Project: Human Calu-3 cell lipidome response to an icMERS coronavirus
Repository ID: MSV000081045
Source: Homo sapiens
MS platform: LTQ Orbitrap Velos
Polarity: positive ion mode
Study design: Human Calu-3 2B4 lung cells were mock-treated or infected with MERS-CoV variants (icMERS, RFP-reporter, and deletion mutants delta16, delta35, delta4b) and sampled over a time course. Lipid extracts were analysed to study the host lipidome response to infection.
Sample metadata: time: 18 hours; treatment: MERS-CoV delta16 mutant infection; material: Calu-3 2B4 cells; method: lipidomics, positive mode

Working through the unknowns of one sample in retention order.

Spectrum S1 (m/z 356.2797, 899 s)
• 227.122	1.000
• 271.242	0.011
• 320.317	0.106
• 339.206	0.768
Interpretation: Ion formula C20H38NO4+; adduct and structure open. This scan alone may not settle the call. Much of the strong signal is not assigned to this ion.

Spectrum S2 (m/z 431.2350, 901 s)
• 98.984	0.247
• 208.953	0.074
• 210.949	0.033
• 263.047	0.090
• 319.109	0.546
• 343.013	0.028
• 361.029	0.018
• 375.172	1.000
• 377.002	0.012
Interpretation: Formula candidates: C25H36O4P+ (75% of fragment height). Mass differences fit C4H8 to 375.172.

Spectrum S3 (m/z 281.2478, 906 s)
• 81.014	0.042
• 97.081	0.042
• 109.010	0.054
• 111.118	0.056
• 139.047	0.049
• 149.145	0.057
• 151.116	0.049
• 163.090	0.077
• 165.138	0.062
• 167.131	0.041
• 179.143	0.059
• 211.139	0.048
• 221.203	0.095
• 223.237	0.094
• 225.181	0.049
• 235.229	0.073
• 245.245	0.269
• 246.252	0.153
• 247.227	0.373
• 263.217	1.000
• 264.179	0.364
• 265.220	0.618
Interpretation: Ion formula C18H33O2+; adduct and structure open. This scan alone may not settle the call. Much of the strong signal is not assigned to this ion.

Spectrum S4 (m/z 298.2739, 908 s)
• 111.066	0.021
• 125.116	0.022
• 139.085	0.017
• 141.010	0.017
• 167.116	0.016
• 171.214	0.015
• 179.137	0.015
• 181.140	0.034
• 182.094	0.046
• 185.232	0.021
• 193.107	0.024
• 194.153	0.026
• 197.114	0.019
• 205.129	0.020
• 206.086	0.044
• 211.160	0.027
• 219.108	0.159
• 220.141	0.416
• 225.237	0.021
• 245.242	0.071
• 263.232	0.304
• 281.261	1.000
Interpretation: Best ion formula, uncertain: C18H36NO2+. Much of the strong signal is not assigned to this ion.

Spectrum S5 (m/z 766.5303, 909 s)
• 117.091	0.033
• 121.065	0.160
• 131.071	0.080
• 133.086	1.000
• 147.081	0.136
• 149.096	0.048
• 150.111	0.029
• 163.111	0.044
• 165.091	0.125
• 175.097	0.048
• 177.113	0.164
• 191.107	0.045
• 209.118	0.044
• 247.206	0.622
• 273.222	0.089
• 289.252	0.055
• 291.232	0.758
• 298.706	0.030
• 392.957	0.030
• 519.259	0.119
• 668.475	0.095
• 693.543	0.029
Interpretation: Tentatively CCCCCCCCCc1ccc(OCCOCCOCCOCCOCCOCCOCCOCCOCCOCCOCCOCCO)cc1 or a related isomer (C39H72O13, [M+NH4]+). Class: Phenol ethers.
Candidates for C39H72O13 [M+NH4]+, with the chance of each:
  0.36 CCCCCCCCCc1ccc(OCCOCCOCCOCCOCCOCCOCCOCCOCCOCCOCCOCCO)cc1
  0.04 CCC(C)CCC(CC)c1ccc(OCCOCCOCCOCCOCCOCCOCCOCCOCCOCCOCCOCCO)cc1
  0.03 CCCCCCC(C)(C)c1ccc(OCCOCCOCCOCCOCCOCCOCCOCCOCCOCCOCCOCCO)cc1
  0.57 none of these
Peaks:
  121.065: C8H9O+
  131.071: C6H11O3+
  133.086: C6H13O3+
  147.081: C10H11O+
  149.096: C10H13O+
  165.091: C10H13O2+
  175.097: C8H15O4+
  177.113: C8H17O4+
  191.107: C12H15O2+
  209.118: C12H17O3+
  247.206: C17H27O+
  273.222: C19H29O+
  289.252: C20H33O+
  291.232: C19H31O2+
  668.475: C37H66NO9+ (loss of C2H10O4)

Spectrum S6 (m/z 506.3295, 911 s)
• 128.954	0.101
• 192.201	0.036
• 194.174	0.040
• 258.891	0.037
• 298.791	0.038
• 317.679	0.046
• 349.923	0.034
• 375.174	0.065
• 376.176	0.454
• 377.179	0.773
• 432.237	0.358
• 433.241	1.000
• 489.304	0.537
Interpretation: Formula candidates: C29H48NO4S+ (46% of fragment height); C32H45ClN3+ (51% of fragment height). If C29H48NO4S+: main product ions: 489.304 C29H45O4S+, 433.241 C25H37O4S+, 377.179 C21H29O4S+. Mass differences fit NH3 to 489.304.

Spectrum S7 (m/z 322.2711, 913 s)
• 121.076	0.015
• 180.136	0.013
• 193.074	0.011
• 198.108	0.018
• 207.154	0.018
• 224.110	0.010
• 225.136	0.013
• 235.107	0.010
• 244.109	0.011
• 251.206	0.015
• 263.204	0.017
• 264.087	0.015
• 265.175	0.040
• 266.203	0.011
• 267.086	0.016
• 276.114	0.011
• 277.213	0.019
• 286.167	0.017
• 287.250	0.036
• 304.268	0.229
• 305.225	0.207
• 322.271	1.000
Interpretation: Best ion formula, uncertain: C18H37NNaO2+. This ion alone may not settle the call.

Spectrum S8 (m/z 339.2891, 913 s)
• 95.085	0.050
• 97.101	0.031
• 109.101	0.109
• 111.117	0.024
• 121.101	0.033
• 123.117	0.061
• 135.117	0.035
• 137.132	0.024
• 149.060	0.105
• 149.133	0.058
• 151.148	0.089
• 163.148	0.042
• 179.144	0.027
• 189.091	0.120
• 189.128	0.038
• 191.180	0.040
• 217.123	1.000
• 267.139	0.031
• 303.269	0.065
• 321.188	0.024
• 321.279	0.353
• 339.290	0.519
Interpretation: Ion formula C21H39O3+; adduct and structure open.

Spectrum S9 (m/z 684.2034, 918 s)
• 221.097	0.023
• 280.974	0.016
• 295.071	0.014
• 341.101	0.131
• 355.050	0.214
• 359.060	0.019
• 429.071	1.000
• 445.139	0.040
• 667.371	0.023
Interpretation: Reads as siloxane background ion. This scan alone may not settle the call.

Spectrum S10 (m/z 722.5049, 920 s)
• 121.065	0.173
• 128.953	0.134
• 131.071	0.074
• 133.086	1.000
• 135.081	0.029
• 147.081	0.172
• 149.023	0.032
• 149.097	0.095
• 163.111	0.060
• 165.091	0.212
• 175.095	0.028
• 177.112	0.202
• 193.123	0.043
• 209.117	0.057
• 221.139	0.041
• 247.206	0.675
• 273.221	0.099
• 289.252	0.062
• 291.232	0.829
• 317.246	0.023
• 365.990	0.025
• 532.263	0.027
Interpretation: Tentatively CCCCCCCCCc1ccc(OCCOCCOCCOCCOCCOCCOCCOCCOCCOCCOCCO)cc1 or a related isomer (C37H68O12, [M+NH4]+). Class: Phenol ethers.
Candidates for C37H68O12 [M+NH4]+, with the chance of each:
  0.39 CCCCCCCCCc1ccc(OCCOCCOCCOCCOCCOCCOCCOCCOCCOCCOCCO)cc1
  0.05 CCCCCCC(C)(C)c1ccc(OCCOCCOCCOCCOCCOCCOCCOCCOCCOCCOCCO)cc1
  0.05 CCC(C)CCC(CC)c1ccc(OCCOCCOCCOCCOCCOCCOCCOCCOCCOCCOCCO)cc1
  0.04 CCCCCC(C)(CC)c1ccc(OCCOCCOCCOCCOCCOCCOCCOCCOCCOCCOCCO)cc1
  0.47 none of these
Peaks:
  121.065: C8H9O+
  131.071: C6H11O3+
  133.086: C6H13O3+
  147.081: C10H11O+
  149.097: C10H13O+
  163.111: C11H15O+
  165.091: C10H13O2+
  177.112: C8H17O4+
  193.123: C12H17O2+
  209.117: C12H17O3+
  221.139: C10H21O5+
  247.206: C17H27O+
  273.221: C19H29O+
  289.252: C20H33O+
  291.232: C19H31O2+

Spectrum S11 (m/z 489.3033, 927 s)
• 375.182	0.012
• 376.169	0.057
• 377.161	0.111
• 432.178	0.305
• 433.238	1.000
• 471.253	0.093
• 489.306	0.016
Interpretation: Best ion formula, uncertain: C29H44O4P+. The selected precursor is its M+2 isotope peak.

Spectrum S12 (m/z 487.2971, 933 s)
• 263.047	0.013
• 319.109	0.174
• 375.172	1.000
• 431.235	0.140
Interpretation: [M+H]+ of C29H43O4P; best candidate, uncertain: CC(C)(C)c1cc2c(c(C(C)(C)C)c1)OP(=O)(O)Oc1c(cc(C(C)(C)C)cc1C(C)(C)C)C2. Class: Organic phosphoric acids and derivatives.
Candidates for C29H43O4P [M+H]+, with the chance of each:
  0.54 CC(C)(C)c1cc2c(c(C(C)(C)C)c1)OP(=O)(O)Oc1c(cc(C(C)(C)C)cc1C(C)(C)C)C2
  0.04 CC(C)(C)c1ccc2c(C(C)(C)C)c1Cc1c(C(C)(C)C)ccc(c1C(C)(C)C)OP(=O)(O)O2
  0.04 COP1(=O)Oc2c(cc(C(C)(C)C)cc2C(C)(C)C)-c2cc(C(C)(C)C)cc(C(C)(C)C)c2O1
  0.04 CC(C)(C)c1cc2c(c(C(C)(C)C)c1)Cc1c(cc(C(C)(C)C)cc1C(C)(C)C)OP(=O)(O)O2
  0.34 none of these
Peaks:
  319.109: C17H20O4P+
  375.172: C21H28O4P+
  431.235: C25H36O4P+ (loss of C4H8)

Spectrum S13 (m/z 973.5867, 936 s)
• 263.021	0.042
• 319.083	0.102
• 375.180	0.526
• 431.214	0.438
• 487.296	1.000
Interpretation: Best ion formula, uncertain: C58H87O8P2+. This scan alone may not settle the call.

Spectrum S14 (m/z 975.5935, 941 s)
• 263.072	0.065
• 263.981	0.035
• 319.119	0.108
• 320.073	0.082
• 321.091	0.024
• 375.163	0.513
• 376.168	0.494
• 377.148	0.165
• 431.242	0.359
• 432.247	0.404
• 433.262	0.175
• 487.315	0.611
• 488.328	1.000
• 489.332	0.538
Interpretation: Best ion formula, uncertain: C58H87O8P2+. The selected precursor is its M+2 isotope peak.

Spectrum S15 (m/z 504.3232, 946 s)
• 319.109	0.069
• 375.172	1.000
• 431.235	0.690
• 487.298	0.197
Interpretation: Best ion formula, uncertain: C29H47NO4P+.
Candidates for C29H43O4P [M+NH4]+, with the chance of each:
  0.47 CC(C)(C)c1cc2c(c(C(C)(C)C)c1)OP(=O)(O)Oc1c(cc(C(C)(C)C)cc1C(C)(C)C)C2
  0.53 none of these
Peaks:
  319.109: C17H20O4P+
  375.172: C21H28O4P+
  431.235: C25H36O4P+ (loss of C4H11N)
  487.298: C29H44O4P+ (loss of NH3)

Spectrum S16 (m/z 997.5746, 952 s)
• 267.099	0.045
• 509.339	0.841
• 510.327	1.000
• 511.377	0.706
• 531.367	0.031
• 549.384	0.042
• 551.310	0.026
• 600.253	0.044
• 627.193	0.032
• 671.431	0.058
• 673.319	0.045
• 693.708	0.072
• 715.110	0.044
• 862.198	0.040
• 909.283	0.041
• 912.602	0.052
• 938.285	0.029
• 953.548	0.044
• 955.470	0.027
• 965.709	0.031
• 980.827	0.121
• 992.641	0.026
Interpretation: Best ion formula, uncertain: C52H87N2O12S2+. The selected precursor is its M+2 isotope peak.

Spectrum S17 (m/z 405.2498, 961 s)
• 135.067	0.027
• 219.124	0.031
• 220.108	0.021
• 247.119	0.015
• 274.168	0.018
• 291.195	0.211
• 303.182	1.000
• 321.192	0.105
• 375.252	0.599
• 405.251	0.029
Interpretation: Formula candidates: C21H33N4O4+ (100% of fragment height).

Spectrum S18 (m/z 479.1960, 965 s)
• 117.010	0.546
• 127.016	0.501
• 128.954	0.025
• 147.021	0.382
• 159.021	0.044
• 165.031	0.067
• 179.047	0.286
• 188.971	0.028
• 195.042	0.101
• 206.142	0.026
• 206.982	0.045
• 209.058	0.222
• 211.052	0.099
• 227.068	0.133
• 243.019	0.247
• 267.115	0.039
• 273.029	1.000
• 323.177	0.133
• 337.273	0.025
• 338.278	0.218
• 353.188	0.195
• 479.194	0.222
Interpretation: Ion C21H37O8P2+, likely [M+H]+ of C21H36O8P2; structure open.
Candidates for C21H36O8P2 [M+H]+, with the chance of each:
  0.13 COP(=O)(OC)OCC1(CO)COP(Oc2ccc(C(C)(C)C)cc2C(C)(C)C)OC1 (in silico)
  0.87 none of these
Peaks:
  127.016: C2H8O4P+
  147.021: C5H8O3P+
  159.021: C6H8O3P+
  165.031: C5H10O4P+
  179.047: C6H12O4P+
  195.042: C6H12O5P+
  206.982: C2H9O7P2+
  209.058: C7H14O5P+
  211.052: C10H12O3P+
  243.019: C6H13O6P2+
  273.029: C7H15O7P2+
  323.177: C18H28O3P+
  353.188: C19H30O4P+
  479.194: C21H37O8P2+ precursor

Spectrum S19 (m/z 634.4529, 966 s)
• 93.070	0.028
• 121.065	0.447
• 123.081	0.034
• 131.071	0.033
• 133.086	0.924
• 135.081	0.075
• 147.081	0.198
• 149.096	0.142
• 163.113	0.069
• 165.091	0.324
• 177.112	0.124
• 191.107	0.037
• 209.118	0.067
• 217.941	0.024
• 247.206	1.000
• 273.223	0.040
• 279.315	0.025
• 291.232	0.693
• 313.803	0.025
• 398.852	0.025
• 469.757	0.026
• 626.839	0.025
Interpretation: [M+NH4]+ of C33H60O10; best candidate, uncertain: Nonoxynol-9, CCCCCCCCCc1ccc(OCCOCCOCCOCCOCCOCCOCCOCCOCCO)cc1. Class: Phenol ethers.
Candidates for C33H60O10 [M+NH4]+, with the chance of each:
  0.65 Nonoxynol-9, CCCCCCCCCc1ccc(OCCOCCOCCOCCOCCOCCOCCOCCOCCO)cc1
  0.06 CCC(C)CC(C)(CC)c1ccc(OCCOCCOCCOCCOCCOCCOCCOCCOCCO)cc1
  0.05 CCC(C)CCC(CC)c1ccc(OCCOCCOCCOCCOCCOCCOCCOCCOCCO)cc1
  0.04 CCCCCCC(C)(C)c1ccc(OCCOCCOCCOCCOCCOCCOCCOCCOCCO)cc1
  0.20 none of these
Peaks:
  121.065: C8H9O+
  133.086: C6H13O3+
  135.081: C9H11O+
  147.081: C10H11O+
  149.096: C10H13O+
  165.091: C10H13O2+
  177.112: C8H17O4+
  209.118: C12H17O3+
  247.206: C17H27O+
  291.232: C19H31O2+

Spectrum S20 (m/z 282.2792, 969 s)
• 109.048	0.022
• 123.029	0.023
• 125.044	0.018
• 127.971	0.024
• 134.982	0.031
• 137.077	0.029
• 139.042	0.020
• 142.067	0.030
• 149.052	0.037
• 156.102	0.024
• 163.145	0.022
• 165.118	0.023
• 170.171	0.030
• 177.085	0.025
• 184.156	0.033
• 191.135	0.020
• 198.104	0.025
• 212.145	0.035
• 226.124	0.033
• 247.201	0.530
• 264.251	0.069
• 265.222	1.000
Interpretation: Best ion formula, uncertain: C18H36NO+. Much of the strong signal is not assigned to this ion.

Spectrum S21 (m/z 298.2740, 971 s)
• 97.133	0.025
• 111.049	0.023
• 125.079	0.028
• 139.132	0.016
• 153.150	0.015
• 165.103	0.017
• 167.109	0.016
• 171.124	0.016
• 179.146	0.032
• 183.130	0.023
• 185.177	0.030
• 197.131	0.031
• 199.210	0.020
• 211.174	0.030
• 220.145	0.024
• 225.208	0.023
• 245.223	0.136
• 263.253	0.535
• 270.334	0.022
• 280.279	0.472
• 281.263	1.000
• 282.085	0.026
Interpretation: Best ion formula, uncertain: C18H36NO2+. Much of the strong signal is not assigned to this ion.

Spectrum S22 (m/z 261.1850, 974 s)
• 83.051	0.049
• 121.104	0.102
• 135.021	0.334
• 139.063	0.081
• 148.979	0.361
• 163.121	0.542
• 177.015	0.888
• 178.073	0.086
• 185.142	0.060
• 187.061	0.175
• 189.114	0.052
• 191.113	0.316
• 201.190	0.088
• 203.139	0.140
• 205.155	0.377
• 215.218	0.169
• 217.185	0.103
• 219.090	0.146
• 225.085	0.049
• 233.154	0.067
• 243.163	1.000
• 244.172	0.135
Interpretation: Best ion formula, uncertain: C17H25O2+. This scan alone may not settle the call. Much of the strong signal is not assigned to this ion.
